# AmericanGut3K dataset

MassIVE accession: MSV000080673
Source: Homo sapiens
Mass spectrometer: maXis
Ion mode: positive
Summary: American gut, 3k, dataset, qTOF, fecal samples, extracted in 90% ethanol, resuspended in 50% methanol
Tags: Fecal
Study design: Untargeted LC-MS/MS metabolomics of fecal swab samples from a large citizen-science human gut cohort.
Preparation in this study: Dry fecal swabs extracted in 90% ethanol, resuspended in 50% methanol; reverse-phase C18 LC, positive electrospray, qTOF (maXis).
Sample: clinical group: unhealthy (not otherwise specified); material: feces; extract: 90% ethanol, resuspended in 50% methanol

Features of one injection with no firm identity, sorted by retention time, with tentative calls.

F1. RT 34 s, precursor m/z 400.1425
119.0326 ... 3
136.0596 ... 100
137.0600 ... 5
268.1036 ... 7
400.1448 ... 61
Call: Tentative formulas, best first: C14H26NO12+, score 0.15. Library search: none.

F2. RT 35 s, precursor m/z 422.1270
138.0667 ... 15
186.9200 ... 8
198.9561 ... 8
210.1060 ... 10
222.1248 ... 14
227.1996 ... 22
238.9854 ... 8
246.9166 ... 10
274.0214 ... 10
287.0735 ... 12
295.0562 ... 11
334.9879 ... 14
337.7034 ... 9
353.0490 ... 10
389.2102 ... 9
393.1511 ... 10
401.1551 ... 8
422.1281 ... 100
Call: Best ion formula, uncertain: C15H21N5NaO8+. Another ion of the same compound would help confirm this.

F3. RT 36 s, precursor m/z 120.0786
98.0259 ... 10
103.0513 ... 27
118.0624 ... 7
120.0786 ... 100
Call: Precursor loses NH3 to 103.0513. C6H11NNa+; most likely C6H11N as [M+Na]+. No structure assigned. (p = 0.86)
